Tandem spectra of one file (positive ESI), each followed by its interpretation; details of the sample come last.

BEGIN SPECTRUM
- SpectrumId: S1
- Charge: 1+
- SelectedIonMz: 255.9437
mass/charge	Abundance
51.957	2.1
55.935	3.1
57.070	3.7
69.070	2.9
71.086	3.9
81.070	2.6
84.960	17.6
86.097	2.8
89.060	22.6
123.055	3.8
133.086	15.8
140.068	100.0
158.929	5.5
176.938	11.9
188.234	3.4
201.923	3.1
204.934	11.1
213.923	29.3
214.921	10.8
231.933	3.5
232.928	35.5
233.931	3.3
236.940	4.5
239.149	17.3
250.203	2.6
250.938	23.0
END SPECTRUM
Reads as inorganic or metal-containing ion. Elutes at 0.1 min.

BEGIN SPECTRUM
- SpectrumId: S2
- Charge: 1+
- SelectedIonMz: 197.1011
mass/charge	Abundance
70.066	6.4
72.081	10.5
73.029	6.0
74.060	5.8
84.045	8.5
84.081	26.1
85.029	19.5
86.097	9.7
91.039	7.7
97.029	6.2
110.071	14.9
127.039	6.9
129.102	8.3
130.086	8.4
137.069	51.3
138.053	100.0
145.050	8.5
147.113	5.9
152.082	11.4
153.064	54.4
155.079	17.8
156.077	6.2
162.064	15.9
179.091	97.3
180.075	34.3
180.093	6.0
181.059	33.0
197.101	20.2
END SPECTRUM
[M+Na]+ of C6H14N4O2, probably Arginine, NC(N)=NCCCC(N)C(=O)O. Class: Carboxylic acids and derivatives. Elutes at 0.3 min.
Chance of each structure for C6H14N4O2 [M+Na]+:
- Arginine, NC(N)=NCCCC(N)C(=O)O, p=0.88
- none of these, p=0.12
Assigned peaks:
- m/z 197.101 precursor
- m/z 180.075 C6H11N3NaO2+ (loss of NH3)
- m/z 179.091 C6H12N4NaO+ (loss of H2O)
- m/z 156.077 C6H10N3O2+ (loss of H4NNa)
- m/z 155.079 C5H12N2NaO2+ (loss of CH2N2)
- m/z 153.064 C5H10N2NaO2+ (loss of CH4N2)
- m/z 138.053 C5H9NNaO2+ (loss of CH5N3)
- m/z 137.069 C5H10N2NaO+ (loss of CH4N2O)
- m/z 129.102 C6H13N2O+ (loss of HN2NaO)
- m/z 110.071 C5H8N3+ (loss of CH6NNaO2)
- m/z 86.097 C5H12N+
- m/z 85.029 C4H5O2+
- m/z 84.081 C5H10N+
- m/z 84.045 C4H6NO+
- m/z 74.060 C3H8NO+
- m/z 73.029 C3H5O2+
- m/z 72.081 C4H10N+
- m/z 70.066 C4H8N+

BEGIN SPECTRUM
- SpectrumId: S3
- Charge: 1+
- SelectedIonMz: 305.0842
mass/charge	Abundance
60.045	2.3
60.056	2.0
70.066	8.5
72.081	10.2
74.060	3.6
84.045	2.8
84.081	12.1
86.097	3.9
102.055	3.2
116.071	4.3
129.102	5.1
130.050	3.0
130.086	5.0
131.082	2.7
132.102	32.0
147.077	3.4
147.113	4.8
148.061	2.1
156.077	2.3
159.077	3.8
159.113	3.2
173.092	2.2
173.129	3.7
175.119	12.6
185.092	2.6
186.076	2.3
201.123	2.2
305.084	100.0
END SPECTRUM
Low-mass fragments fit 159.077 C6H11N2O3+, 147.077 C5H11N2O3+, 131.082 C5H11N2O2+, 130.050 C5H8NO3+, 116.071 C5H10NO2+, 102.055 C4H8NO2+, 86.097 C5H12N+, 84.081 C5H10N+, 84.045 C4H6NO+, 74.060 C3H8NO+, 72.081 C4H10N+, 70.066 C4H8N+, 60.045 C2H6NO+. Often a marker: 84.081 (lysine or pipecolate immonium), 70.066 (proline immonium); isomers are possible. Formula: undetermined. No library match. Elutes at 0.3 min.

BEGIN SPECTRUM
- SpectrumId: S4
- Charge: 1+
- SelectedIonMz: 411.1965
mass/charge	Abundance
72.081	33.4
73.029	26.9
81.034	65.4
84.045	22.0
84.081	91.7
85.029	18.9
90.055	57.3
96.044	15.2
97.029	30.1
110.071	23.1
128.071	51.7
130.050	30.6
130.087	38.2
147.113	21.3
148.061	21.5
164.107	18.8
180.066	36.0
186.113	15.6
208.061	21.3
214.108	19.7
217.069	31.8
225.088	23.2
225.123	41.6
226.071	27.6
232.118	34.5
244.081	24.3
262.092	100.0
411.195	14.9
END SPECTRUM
Tentative composition C16H31N2O10+. Elutes at 0.3 min.
Assigned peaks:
- m/z 411.195 precursor
- m/z 262.092 C10H16NO7+
- m/z 232.118 C10H18NO5+
- m/z 226.071 C10H12NO5+
- m/z 225.123 C11H17N2O3+
- m/z 225.088 C10H13N2O4+
- m/z 214.108 C10H16NO4+
- m/z 208.061 C10H10NO4+
- m/z 186.113 C9H16NO3+
- m/z 180.066 C9H10NO3+
- m/z 164.107 C10H14NO+
- m/z 148.061 C5H10NO4+
- m/z 147.113 C6H15N2O2+
- m/z 130.087 C6H12NO2+
- m/z 130.050 C5H8NO3+
- m/z 128.071 C6H10NO2+
- m/z 97.029 C5H5O2+
- m/z 96.044 C5H6NO+
- m/z 90.055 C3H8NO2+
- m/z 85.029 C4H5O2+
- m/z 84.081 C5H10N+
- m/z 84.045 C4H6NO+
- m/z 81.034 C5H5O+
- m/z 73.029 C3H5O2+
- m/z 72.081 C4H10N+

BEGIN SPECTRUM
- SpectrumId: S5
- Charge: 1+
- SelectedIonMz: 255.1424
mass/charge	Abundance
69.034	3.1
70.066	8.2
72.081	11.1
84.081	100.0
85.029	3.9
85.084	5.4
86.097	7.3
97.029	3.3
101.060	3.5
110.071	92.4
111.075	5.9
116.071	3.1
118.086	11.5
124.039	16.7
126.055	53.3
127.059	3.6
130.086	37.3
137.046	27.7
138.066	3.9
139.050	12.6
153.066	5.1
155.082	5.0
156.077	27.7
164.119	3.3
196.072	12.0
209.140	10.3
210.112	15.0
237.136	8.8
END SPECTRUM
Low-mass fragments fit 118.086 C5H12NO2+, 86.097 C5H12N+, 84.081 C5H10N+, 72.081 C4H10N+, 70.066 C4H8N+. Often a marker: 84.081 (lysine or pipecolate immonium); isomers are possible. Formula: undetermined. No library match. Elutes at 0.3 min.

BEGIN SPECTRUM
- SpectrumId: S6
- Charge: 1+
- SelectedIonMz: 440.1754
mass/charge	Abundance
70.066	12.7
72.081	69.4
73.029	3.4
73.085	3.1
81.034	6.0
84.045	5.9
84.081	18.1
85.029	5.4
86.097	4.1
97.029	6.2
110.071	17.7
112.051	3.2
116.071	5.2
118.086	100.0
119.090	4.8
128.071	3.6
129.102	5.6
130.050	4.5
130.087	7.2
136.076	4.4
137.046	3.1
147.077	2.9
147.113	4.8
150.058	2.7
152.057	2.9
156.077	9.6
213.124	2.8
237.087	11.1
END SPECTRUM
Low-mass fragments fit 130.087 C6H12NO2+, 118.086 C5H12NO2+, 116.071 C5H10NO2+, 85.029 C4H5O2+, 84.081 C5H10N+, 84.045 C4H6NO+, 81.034 C5H5O+, 72.081 C4H10N+, 70.066 C4H8N+. Often a marker: 84.081 (lysine or pipecolate immonium); isomers are possible. Formula: undetermined. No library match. Elutes at 0.3 min.

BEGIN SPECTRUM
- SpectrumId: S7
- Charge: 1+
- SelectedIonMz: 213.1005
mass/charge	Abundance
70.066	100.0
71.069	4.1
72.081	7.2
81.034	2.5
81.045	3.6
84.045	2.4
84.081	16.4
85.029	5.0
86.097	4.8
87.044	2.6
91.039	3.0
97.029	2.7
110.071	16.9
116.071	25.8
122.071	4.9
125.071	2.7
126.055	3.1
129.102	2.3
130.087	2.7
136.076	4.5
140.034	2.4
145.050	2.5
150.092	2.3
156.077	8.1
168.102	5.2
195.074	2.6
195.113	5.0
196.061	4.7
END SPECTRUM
Low-mass fragments fit 84.081 C5H10N+, 72.081 C4H10N+, 70.066 C4H8N+. Often a marker: 84.081 (lysine or pipecolate immonium), 70.066 (proline immonium); isomers are possible. Formula candidates: C6H18N2O4P+ (76% of fragment height). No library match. Elutes at 0.3 min.

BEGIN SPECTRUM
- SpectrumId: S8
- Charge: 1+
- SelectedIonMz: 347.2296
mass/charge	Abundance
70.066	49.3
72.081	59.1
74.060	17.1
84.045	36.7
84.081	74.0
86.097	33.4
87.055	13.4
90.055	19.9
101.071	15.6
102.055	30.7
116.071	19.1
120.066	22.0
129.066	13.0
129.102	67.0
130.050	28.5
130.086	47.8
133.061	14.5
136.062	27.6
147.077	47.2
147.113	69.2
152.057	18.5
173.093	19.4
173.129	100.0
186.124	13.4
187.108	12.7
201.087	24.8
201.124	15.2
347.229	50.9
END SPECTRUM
Tentatively serylisoleucyllysine, CCC(C)C(NC(=O)C(N)CO)C(=O)NC(CCCCN)C(=O)O or a related isomer (C15H30N4O5, [M+H]+). Class: Polypeptides. Elutes at 0.3 min.
Chance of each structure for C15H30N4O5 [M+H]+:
- isoleucylseryllysine, CCC(C)C(N)C(=O)NC(CO)C(=O)NC(CCCCN)C(=O)O, p=0.13
- Leu-Ser-Lys, CC(C)CC(N)C(=O)NC(CO)C(=O)NC(CCCCN)C(=O)O, p=0.09
- serylisoleucyllysine, CCC(C)C(NC(=O)C(N)CO)C(=O)NC(CCCCN)C(=O)O, p=0.06
- serylleucyllysine, CC(C)CC(NC(=O)C(N)CO)C(=O)NC(CCCCN)C(=O)O, p=0.05
- none of these, p=0.67
Assigned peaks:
- m/z 347.229 precursor
- m/z 201.124 C9H17N2O3+
- m/z 201.087 C8H13N2O4+
- m/z 187.108 C8H15N2O3+
- m/z 186.124 C8H16N3O2+
- m/z 173.129 C8H17N2O2+
- m/z 173.093 C7H13N2O3+
- m/z 147.113 C6H15N2O2+
- m/z 147.077 C5H11N2O3+
- m/z 133.061 C4H9N2O3+
- m/z 130.086 C6H12NO2+
- m/z 130.050 C5H8NO3+
- m/z 129.102 C6H13N2O+
- m/z 129.066 C5H9N2O2+
- m/z 116.071 C5H10NO2+
- m/z 102.055 C4H8NO2+
- m/z 101.071 C4H9N2O+
- m/z 90.055 C3H8NO2+
- m/z 87.055 C3H7N2O+
- m/z 86.097 C5H12N+
- m/z 84.081 C5H10N+
- m/z 84.045 C4H6NO+
- m/z 74.060 C3H8NO+
- m/z 72.081 C4H10N+
- m/z 70.066 C4H8N+

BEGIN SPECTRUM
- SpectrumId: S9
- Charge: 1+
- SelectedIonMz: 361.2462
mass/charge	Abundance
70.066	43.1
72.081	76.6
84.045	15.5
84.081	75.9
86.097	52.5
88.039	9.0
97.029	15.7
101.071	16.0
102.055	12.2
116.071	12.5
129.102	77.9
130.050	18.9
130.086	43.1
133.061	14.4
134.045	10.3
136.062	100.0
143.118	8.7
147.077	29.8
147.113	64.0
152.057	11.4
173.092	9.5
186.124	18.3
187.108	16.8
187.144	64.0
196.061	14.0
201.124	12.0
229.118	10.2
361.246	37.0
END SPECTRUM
The ion is C16H33N4O5+. Class: Polypeptides. Elutes at 0.4 min.
Assigned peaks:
- m/z 361.246 precursor
- m/z 229.118 C10H17N2O4+
- m/z 201.124 C9H17N2O3+
- m/z 196.061 C9H10NO4+
- m/z 187.144 C9H19N2O2+
- m/z 187.108 C8H15N2O3+
- m/z 186.124 C8H16N3O2+
- m/z 173.092 C7H13N2O3+
- m/z 147.113 C6H15N2O2+
- m/z 147.077 C5H11N2O3+
- m/z 143.118 C7H15N2O+
- m/z 134.045 C4H8NO4+
- m/z 133.061 C4H9N2O3+
- m/z 130.086 C6H12NO2+
- m/z 130.050 C5H8NO3+
- m/z 129.102 C6H13N2O+
- m/z 116.071 C5H10NO2+
- m/z 102.055 C4H8NO2+
- m/z 101.071 C4H9N2O+
- m/z 97.029 C5H5O2+
- m/z 88.039 C3H6NO2+
- m/z 86.097 C5H12N+
- m/z 84.081 C5H10N+
- m/z 84.045 C4H6NO+
- m/z 72.081 C4H10N+
- m/z 70.066 C4H8N+

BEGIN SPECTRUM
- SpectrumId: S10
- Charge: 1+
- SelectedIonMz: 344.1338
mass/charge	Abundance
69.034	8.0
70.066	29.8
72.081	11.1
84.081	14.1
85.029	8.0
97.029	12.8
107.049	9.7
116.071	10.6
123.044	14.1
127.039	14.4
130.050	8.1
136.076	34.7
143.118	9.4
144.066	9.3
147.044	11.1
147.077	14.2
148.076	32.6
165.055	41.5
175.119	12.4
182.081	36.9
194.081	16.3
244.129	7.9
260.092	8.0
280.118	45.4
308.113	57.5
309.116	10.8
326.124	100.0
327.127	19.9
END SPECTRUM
[M+H]+ of C15H21NO8; probably N-Fructosyl tyrosine, O=C(O)C(Cc1ccc(O)cc1)NCC1(O)OC(CO)C(O)C1O or a near isomer. Class: Carboxylic acids and derivatives. Elutes at 0.4 min.
Chance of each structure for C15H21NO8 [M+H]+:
- N-(1-deoxy-fructopyranos-1-yl)-tyrosine betaine, O=C(O)C(Cc1ccc(O)cc1)NCC1(O)OCC(O)C(O)C1O, p=0.18
- N-Fructosyl tyrosine, O=C(O)C(Cc1ccc(O)cc1)NCC1(O)OC(CO)C(O)C1O, p=0.17
- O=C(O)C(Cc1ccc(O)cc1)NCC(=O)C(O)C(O)C(O)CO, p=0.03
- none of these, p=0.62
Assigned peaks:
- m/z 326.124 C15H20NO7+ (loss of H2O)
- m/z 308.113 C15H18NO6+ (loss of 2 H2O)
- m/z 280.118 C14H18NO5+ (loss of CH2O2 + H2O)
- m/z 260.092 C14H14NO4+ (loss of CH8O4)
- m/z 194.081 C10H12NO3+
- m/z 182.081 C9H12NO3+
- m/z 165.055 C9H9O3+
- m/z 148.076 C9H10NO+
- m/z 147.044 C9H7O2+
- m/z 144.066 C6H10NO3+
- m/z 136.076 C8H10NO+
- m/z 130.050 C5H8NO3+
- m/z 127.039 C6H7O3+
- m/z 123.044 C7H7O2+
- m/z 116.071 C5H10NO2+
- m/z 107.049 C7H7O+
- m/z 97.029 C5H5O2+
- m/z 85.029 C4H5O2+
- m/z 84.081 C5H10N+
- m/z 72.081 C4H10N+
- m/z 70.066 C4H8N+
- m/z 69.034 C4H5O+

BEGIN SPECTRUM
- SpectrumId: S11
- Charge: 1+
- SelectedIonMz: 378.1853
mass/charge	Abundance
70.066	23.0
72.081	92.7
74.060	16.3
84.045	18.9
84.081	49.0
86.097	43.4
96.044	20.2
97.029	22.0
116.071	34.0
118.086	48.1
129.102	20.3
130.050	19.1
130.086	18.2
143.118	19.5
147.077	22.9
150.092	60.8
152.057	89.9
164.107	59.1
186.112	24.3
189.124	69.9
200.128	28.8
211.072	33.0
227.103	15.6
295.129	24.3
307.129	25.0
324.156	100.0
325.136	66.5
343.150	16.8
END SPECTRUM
Low-mass fragments fit 147.077 C5H11N2O3+, 130.050 C5H8NO3+, 118.086 C5H12NO2+, 116.071 C5H10NO2+, 86.097 C5H12N+, 84.081 C5H10N+, 84.045 C4H6NO+, 74.060 C3H8NO+, 72.081 C4H10N+, 70.066 C4H8N+. Often a marker: 86.097 (leucine or isoleucine immonium), 84.081 (lysine or pipecolate immonium), 84.045 (glutamate or glutamine fragment); isomers are possible. Formula: undetermined. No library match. Elutes at 0.4 min.

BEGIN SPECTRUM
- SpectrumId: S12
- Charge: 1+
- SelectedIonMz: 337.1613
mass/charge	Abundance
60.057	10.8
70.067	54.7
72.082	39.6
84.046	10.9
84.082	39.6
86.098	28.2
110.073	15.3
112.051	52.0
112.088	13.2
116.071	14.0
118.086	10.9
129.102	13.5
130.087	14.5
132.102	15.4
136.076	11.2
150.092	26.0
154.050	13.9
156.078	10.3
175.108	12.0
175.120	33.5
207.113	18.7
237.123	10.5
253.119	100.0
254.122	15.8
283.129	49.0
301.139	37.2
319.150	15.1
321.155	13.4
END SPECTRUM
Tentative composition C13H25N2O8+. This spectrum alone may not be enough to confirm it. Elutes at 0.4 min.
Assigned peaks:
- m/z 319.150 C13H23N2O7+ (loss of H2O)
- m/z 301.139 C13H21N2O6+ (loss of 2 H2O)
- m/z 283.129 C13H19N2O5+ (loss of 3 H2O)
- m/z 253.119 C12H17N2O4+ (loss of CH8O4)
- m/z 237.123 C12H17N2O3+
- m/z 207.113 C11H15N2O2+
- m/z 175.108 C7H15N2O3+
- m/z 154.050 C7H8NO3+
- m/z 150.092 C9H12NO+
- m/z 136.076 C8H10NO+
- m/z 132.102 C6H14NO2+
- m/z 130.087 C6H12NO2+
- m/z 129.102 C6H13N2O+
- m/z 118.086 C5H12NO2+
- m/z 116.071 C5H10NO2+

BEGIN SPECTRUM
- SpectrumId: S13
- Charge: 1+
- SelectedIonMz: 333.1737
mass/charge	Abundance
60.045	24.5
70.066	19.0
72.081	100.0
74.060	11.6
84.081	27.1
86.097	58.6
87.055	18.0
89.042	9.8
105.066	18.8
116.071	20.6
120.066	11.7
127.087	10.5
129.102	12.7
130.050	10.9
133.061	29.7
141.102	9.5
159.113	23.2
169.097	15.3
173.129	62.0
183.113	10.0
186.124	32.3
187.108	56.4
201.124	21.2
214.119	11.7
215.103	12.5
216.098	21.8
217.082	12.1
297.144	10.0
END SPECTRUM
Low-mass fragments fit 130.050 C5H8NO3+, 116.071 C5H10NO2+, 105.066 C3H9N2O2+, 87.055 C3H7N2O+, 86.097 C5H12N+, 84.081 C5H10N+, 74.060 C3H8NO+, 72.081 C4H10N+, 70.066 C4H8N+, 60.045 C2H6NO+. Often a marker: 86.097 (leucine or isoleucine immonium), 84.081 (lysine or pipecolate immonium), 70.066 (proline immonium); isomers are possible. Formula: undetermined. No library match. Elutes at 0.4 min.

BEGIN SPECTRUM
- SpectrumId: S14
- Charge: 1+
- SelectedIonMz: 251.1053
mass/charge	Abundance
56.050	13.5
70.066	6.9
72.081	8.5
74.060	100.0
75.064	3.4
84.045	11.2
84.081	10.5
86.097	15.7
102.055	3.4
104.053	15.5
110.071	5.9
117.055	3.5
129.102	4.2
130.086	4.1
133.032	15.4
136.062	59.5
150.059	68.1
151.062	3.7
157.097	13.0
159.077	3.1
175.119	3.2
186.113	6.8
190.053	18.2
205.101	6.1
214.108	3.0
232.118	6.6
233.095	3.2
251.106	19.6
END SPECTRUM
[M+H]+ of C9H18N2O4S; probably Thr-Met, CSCCC(NC(=O)C(N)C(C)O)C(=O)O or a near isomer. Class: Carboxylic acids and derivatives. Elutes at 0.4 min.
Chance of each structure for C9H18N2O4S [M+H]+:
- Thr-Met, CSCCC(NC(=O)C(N)C(C)O)C(=O)O, p=0.73
- none of these, p=0.27
Assigned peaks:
- m/z 251.106 precursor
- m/z 205.101 C8H17N2O2S+ (loss of CH2O2)
- m/z 190.053 C7H12NO3S+ (loss of C2H7NO)
- m/z 186.113 C9H16NO3+ (loss of H3NOS)
- m/z 157.097 C7H13N2O2+ (loss of C2H6O2S)
- m/z 150.059 C5H12NO2S+
- m/z 133.032 C5H9O2S+
- m/z 130.086 C6H12NO2+
- m/z 129.102 C6H13N2O+
- m/z 104.053 C4H10NS+
- m/z 86.097 C5H12N+
- m/z 84.081 C5H10N+
- m/z 84.045 C4H6NO+
- m/z 74.060 C3H8NO+
- m/z 72.081 C4H10N+
- m/z 70.066 C4H8N+
- m/z 56.050 C3H6N+

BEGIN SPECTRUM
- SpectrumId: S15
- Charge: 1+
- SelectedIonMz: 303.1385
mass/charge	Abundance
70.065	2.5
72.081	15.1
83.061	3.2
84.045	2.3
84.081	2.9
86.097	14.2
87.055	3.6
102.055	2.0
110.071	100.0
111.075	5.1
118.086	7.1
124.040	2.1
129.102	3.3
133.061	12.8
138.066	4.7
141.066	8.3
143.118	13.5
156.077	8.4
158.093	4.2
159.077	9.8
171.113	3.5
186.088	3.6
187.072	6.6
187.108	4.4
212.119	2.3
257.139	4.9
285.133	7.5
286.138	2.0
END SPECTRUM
Low-mass fragments fit 159.077 C6H11N2O3+, 141.066 C6H9N2O2+, 118.086 C5H12NO2+, 86.097 C5H12N+, 72.081 C4H10N+. Formula: undetermined. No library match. Elutes at 0.4 min.

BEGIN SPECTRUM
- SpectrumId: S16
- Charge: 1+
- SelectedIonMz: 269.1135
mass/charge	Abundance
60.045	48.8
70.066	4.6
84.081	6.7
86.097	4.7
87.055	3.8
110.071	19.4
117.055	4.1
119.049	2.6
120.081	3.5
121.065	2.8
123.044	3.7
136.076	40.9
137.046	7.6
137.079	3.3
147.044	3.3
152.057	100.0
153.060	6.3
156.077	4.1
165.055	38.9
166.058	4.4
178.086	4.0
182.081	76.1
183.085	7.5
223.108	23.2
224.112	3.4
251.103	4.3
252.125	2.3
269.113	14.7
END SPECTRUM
Tentatively Ser-Tyr, NC(CO)C(=O)NC(Cc1ccc(O)cc1)C(=O)O or a related isomer (C12H16N2O5, [M+H]+). Class: Carboxylic acids and derivatives. Elutes at 0.4 min.
Chance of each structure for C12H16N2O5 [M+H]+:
- Ser-Tyr, NC(CO)C(=O)NC(Cc1ccc(O)cc1)C(=O)O, p=0.68
- none of these, p=0.32
Assigned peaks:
- m/z 269.113 precursor
- m/z 251.103 C12H15N2O4+ (loss of H2O)
- m/z 223.108 C11H15N2O3+ (loss of CH2O2)
- m/z 182.081 C9H12NO3+ (loss of C3H5NO2)
- m/z 165.055 C9H9O3+
- m/z 136.076 C8H10NO+
- m/z 117.055 C5H9O3+
- m/z 86.097 C5H12N+
- m/z 84.081 C5H10N+
- m/z 70.066 C4H8N+
- m/z 60.045 C2H6NO+

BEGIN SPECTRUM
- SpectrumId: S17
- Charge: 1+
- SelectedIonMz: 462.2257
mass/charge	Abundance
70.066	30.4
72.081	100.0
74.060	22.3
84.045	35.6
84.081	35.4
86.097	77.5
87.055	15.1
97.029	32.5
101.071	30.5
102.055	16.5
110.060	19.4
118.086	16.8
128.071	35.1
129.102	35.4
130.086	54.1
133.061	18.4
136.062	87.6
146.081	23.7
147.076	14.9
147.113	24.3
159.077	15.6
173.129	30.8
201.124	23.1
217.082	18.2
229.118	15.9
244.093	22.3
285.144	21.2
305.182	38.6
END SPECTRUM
Low-mass fragments fit 159.077 C6H11N2O3+, 147.113 C6H15N2O2+, 147.076 C5H11N2O3+, 146.081 C6H12NO3+, 118.086 C5H12NO2+, 102.055 C4H8NO2+, 101.071 C4H9N2O+, 87.055 C3H7N2O+, 86.097 C5H12N+, 84.081 C5H10N+, 84.045 C4H6NO+, 74.060 C3H8NO+, 72.081 C4H10N+, 70.066 C4H8N+. Often a marker: 86.097 (leucine or isoleucine immonium), 84.081 (lysine or pipecolate immonium), 84.045 (glutamate or glutamine fragment); isomers are possible. Formula: undetermined. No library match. Elutes at 0.4 min.

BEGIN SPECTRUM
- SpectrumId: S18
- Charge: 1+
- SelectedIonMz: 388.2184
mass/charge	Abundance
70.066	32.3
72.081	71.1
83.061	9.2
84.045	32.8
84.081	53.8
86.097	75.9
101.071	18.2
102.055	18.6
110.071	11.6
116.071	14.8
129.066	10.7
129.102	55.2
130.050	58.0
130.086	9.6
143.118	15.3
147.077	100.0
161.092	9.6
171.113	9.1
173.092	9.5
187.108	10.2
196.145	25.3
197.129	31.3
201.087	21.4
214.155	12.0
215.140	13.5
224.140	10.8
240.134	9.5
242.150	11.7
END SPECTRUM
Tentatively Gln-Leu-Gln, CC(C)CC(NC(=O)C(N)CCC(N)=O)C(=O)NC(CCC(N)=O)C(=O)O or a related isomer (C16H29N5O6, [M+H]+). Class: Polypeptides. Elutes at 0.5 min.
Chance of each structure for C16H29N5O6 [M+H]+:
- Gln-Leu-Gln, CC(C)CC(NC(=O)C(N)CCC(N)=O)C(=O)NC(CCC(N)=O)C(=O)O, p=0.15
- none of these, p=0.85
Assigned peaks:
- m/z 242.150 C11H20N3O3+
- m/z 240.134 C11H18N3O3+
- m/z 224.140 C11H18N3O2+
- m/z 215.140 C10H19N2O3+
- m/z 214.155 C10H20N3O2+
- m/z 201.087 C8H13N2O4+
- m/z 197.129 C10H17N2O2+
- m/z 196.145 C10H18N3O+
- m/z 187.108 C8H15N2O3+
- m/z 173.092 C7H13N2O3+
- m/z 171.113 C8H15N2O2+
- m/z 161.092 C6H13N2O3+
- m/z 147.077 C5H11N2O3+
- m/z 143.118 C7H15N2O+
- m/z 130.086 C6H12NO2+
- m/z 130.050 C5H8NO3+
- m/z 129.102 C6H13N2O+
- m/z 129.066 C5H9N2O2+
- m/z 116.071 C5H10NO2+
- m/z 110.071 C5H8N3+
- m/z 102.055 C4H8NO2+
- m/z 101.071 C4H9N2O+
- m/z 86.097 C5H12N+
- m/z 84.081 C5H10N+
- m/z 84.045 C4H6NO+
- m/z 83.061 C4H7N2+
- m/z 72.081 C4H10N+
- m/z 70.066 C4H8N+

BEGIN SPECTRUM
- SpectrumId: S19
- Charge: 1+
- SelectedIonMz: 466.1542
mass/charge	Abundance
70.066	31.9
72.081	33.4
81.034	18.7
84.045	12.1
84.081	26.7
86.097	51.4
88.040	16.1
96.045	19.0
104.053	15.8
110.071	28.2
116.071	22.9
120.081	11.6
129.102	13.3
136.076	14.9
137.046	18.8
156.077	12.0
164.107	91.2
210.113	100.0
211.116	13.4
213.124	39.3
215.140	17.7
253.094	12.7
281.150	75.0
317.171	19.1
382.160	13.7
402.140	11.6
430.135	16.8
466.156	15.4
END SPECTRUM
Precursor loses 2 H2O to 430.135, CH2O2 + H2O to 402.140. Low-mass fragments fit 116.071 C5H10NO2+, 88.040 C3H6NO2+, 86.097 C5H12N+, 84.081 C5H10N+, 84.045 C4H6NO+, 81.034 C5H5O+, 72.081 C4H10N+, 70.066 C4H8N+. Often a marker: 86.097 (leucine or isoleucine immonium), 84.081 (lysine or pipecolate immonium), 70.066 (proline immonium); isomers are possible. Formula: undetermined. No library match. Elutes at 0.5 min.

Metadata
Source: Mus musculus
Instrument: QExactive
Material: feces
Strain: DBA/2J
Time: 2 weeks
Dataset: Mouse Paroxetine administration
Tags: fecal metabolome, paroxetine, mouse
MassIVE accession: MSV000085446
